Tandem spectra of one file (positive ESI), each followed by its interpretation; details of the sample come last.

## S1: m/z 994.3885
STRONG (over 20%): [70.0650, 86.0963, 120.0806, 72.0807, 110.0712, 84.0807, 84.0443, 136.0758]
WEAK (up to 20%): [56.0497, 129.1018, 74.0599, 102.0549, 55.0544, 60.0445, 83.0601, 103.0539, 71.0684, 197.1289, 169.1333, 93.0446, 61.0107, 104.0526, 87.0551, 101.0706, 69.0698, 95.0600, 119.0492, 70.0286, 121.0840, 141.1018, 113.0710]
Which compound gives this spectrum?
Small ions: 169.1333 C9H17N2O+, 136.0758 C8H10NO+, 129.1018 C6H13N2O+, 120.0806 C8H10N+, 110.0712 C5H8N3+, 103.0539 C8H7+, 102.0549 C4H8NO2+, 101.0706 C4H9N2O+, 93.0446 C5H5N2+, 87.0551 C3H7N2O+, 86.0963 C5H12N+, 84.0807 C5H10N+, 84.0443 C4H6NO+, 83.0601 C4H7N2+, 74.0599 C3H8NO+, 72.0807 C4H10N+, 70.0650 C4H8N+, 69.0698 C5H9+, 60.0445 C2H6NO+, 56.0497 C3H6N+, 55.0544 C4H7+. Commonly read as 136.0758 (tyrosine immonium), 120.0806 (phenylalanine immonium), 110.0712 (histidine immonium), though other structures fit. No confident formula. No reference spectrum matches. It comes off at 5.3 min.

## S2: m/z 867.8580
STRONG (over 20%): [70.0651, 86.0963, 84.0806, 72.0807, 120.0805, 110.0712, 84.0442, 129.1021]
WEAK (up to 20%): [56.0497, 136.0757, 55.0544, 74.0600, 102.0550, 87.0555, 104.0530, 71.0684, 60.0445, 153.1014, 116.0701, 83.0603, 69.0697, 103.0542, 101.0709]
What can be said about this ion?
Small ions: 136.0757 C8H10NO+, 129.1021 C6H13N2O+, 120.0805 C8H10N+, 110.0712 C5H8N3+, 102.0550 C4H8NO2+, 87.0555 C3H7N2O+, 86.0963 C5H12N+, 84.0806 C5H10N+, 84.0442 C4H6NO+, 74.0600 C3H8NO+, 72.0807 C4H10N+, 70.0651 C4H8N+, 60.0445 C2H6NO+, 56.0497 C3H6N+, 55.0544 C4H7+. Commonly read as 120.0805 (phenylalanine immonium), 110.0712 (histidine immonium), 86.0963 (leucine or isoleucine immonium), though other structures fit. No confident formula. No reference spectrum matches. It comes off at 5.3 min.

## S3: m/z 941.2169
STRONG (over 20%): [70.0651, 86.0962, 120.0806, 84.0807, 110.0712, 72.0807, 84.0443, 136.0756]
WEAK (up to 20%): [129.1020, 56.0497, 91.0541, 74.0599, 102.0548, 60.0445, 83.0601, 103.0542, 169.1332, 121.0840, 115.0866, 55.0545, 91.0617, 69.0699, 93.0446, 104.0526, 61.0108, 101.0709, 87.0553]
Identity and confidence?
Small ions: 169.1332 C9H17N2O+, 136.0756 C8H10NO+, 129.1020 C6H13N2O+, 120.0806 C8H10N+, 115.0866 C5H11N2O+, 110.0712 C5H8N3+, 103.0542 C8H7+, 102.0548 C4H8NO2+, 91.0541 C7H7+, 86.0962 C5H12N+, 84.0807 C5H10N+, 84.0443 C4H6NO+, 83.0601 C4H7N2+, 74.0599 C3H8NO+, 72.0807 C4H10N+, 70.0651 C4H8N+, 60.0445 C2H6NO+, 56.0497 C3H6N+, 55.0545 C4H7+. Commonly read as 136.0756 (tyrosine immonium), 120.0806 (phenylalanine immonium), 110.0712 (histidine immonium), though other structures fit. No confident formula. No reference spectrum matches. It comes off at 5.3 min.

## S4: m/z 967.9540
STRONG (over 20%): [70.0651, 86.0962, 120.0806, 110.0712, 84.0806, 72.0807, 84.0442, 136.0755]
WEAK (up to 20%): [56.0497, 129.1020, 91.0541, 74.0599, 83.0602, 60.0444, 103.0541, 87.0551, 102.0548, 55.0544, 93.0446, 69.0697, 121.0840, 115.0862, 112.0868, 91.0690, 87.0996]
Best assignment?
Small ions: 136.0755 C8H10NO+, 129.1020 C6H13N2O+, 120.0806 C8H10N+, 115.0862 C5H11N2O+, 110.0712 C5H8N3+, 103.0541 C8H7+, 102.0548 C4H8NO2+, 93.0446 C5H5N2+, 91.0541 C7H7+, 87.0551 C3H7N2O+, 86.0962 C5H12N+, 84.0806 C5H10N+, 84.0442 C4H6NO+, 83.0602 C4H7N2+, 74.0599 C3H8NO+, 72.0807 C4H10N+, 70.0651 C4H8N+, 69.0697 C5H9+, 60.0444 C2H6NO+, 56.0497 C3H6N+, 55.0544 C4H7+. Commonly read as 136.0755 (tyrosine immonium), 120.0806 (phenylalanine immonium), 110.0712 (histidine immonium), though other structures fit. No confident formula. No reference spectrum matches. It comes off at 5.3 min.

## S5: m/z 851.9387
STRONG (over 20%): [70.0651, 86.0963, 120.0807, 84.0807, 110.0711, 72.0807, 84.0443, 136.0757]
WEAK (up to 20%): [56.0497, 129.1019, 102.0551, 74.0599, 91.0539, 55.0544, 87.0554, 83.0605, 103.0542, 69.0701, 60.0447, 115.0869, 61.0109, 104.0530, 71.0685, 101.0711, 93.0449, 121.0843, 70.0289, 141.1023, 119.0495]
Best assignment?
Small ions: 136.0757 C8H10NO+, 129.1019 C6H13N2O+, 120.0807 C8H10N+, 115.0869 C5H11N2O+, 110.0711 C5H8N3+, 103.0542 C8H7+, 102.0551 C4H8NO2+, 91.0539 C7H7+, 87.0554 C3H7N2O+, 86.0963 C5H12N+, 84.0807 C5H10N+, 84.0443 C4H6NO+, 83.0605 C4H7N2+, 74.0599 C3H8NO+, 72.0807 C4H10N+, 70.0651 C4H8N+, 69.0701 C5H9+, 60.0447 C2H6NO+, 56.0497 C3H6N+, 55.0544 C4H7+. Commonly read as 136.0757 (tyrosine immonium), 120.0807 (phenylalanine immonium), 110.0711 (histidine immonium), though other structures fit. No confident formula. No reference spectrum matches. It comes off at 5.3 min.

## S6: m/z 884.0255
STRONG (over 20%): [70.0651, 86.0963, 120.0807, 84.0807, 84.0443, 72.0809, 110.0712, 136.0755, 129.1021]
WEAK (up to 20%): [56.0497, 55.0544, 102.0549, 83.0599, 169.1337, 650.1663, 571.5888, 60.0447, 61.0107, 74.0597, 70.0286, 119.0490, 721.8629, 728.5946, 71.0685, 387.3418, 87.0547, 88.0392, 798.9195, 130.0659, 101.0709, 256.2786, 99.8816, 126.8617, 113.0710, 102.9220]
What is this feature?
Small ions: 169.1337 C9H17N2O+, 136.0755 C8H10NO+, 129.1021 C6H13N2O+, 120.0807 C8H10N+, 110.0712 C5H8N3+, 102.0549 C4H8NO2+, 88.0392 C3H6NO2+, 87.0547 C3H7N2O+, 86.0963 C5H12N+, 84.0807 C5H10N+, 84.0443 C4H6NO+, 83.0599 C4H7N2+, 74.0597 C3H8NO+, 72.0809 C4H10N+, 70.0651 C4H8N+, 70.0286 C3H4NO+, 60.0447 C2H6NO+, 56.0497 C3H6N+, 55.0544 C4H7+. Commonly read as 136.0755 (tyrosine immonium), 120.0807 (phenylalanine immonium), 110.0712 (histidine immonium), though other structures fit. No confident formula. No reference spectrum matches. It comes off at 5.3 min.

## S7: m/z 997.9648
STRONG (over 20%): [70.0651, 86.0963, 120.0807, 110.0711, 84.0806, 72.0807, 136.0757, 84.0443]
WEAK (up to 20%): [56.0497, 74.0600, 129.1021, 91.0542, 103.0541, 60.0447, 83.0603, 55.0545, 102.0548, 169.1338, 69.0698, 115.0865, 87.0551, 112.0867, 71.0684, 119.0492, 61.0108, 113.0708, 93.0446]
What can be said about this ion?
Small ions: 169.1338 C9H17N2O+, 136.0757 C8H10NO+, 129.1021 C6H13N2O+, 120.0807 C8H10N+, 115.0865 C5H11N2O+, 110.0711 C5H8N3+, 103.0541 C8H7+, 102.0548 C4H8NO2+, 91.0542 C7H7+, 86.0963 C5H12N+, 84.0806 C5H10N+, 84.0443 C4H6NO+, 83.0603 C4H7N2+, 74.0600 C3H8NO+, 72.0807 C4H10N+, 70.0651 C4H8N+, 69.0698 C5H9+, 60.0447 C2H6NO+, 56.0497 C3H6N+, 55.0545 C4H7+. Commonly read as 136.0757 (tyrosine immonium), 120.0807 (phenylalanine immonium), 110.0711 (histidine immonium), though other structures fit. No confident formula. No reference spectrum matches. It comes off at 5.3 min.

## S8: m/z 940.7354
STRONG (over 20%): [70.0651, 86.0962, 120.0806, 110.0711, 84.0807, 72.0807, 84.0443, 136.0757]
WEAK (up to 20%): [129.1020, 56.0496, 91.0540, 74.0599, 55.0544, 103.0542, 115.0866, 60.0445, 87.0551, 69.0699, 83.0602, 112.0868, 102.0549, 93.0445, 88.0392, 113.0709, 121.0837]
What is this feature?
Small ions: 136.0757 C8H10NO+, 129.1020 C6H13N2O+, 120.0806 C8H10N+, 115.0866 C5H11N2O+, 110.0711 C5H8N3+, 103.0542 C8H7+, 91.0540 C7H7+, 87.0551 C3H7N2O+, 86.0962 C5H12N+, 84.0807 C5H10N+, 84.0443 C4H6NO+, 83.0602 C4H7N2+, 74.0599 C3H8NO+, 72.0807 C4H10N+, 70.0651 C4H8N+, 69.0699 C5H9+, 60.0445 C2H6NO+, 56.0496 C3H6N+, 55.0544 C4H7+. Commonly read as 136.0757 (tyrosine immonium), 120.0806 (phenylalanine immonium), 110.0711 (histidine immonium), though other structures fit. No confident formula. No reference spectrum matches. It comes off at 5.3 min.

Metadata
Organism: Mus musculus
Mass spectrometer: Q Exactive
Study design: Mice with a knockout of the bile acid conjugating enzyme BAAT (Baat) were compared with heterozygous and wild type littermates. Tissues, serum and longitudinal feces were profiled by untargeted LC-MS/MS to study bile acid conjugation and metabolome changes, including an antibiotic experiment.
Extract: 70% methanol
Genotype: Baat knockout
Material: kidney
Title: BAAT knockout mouse metabolome
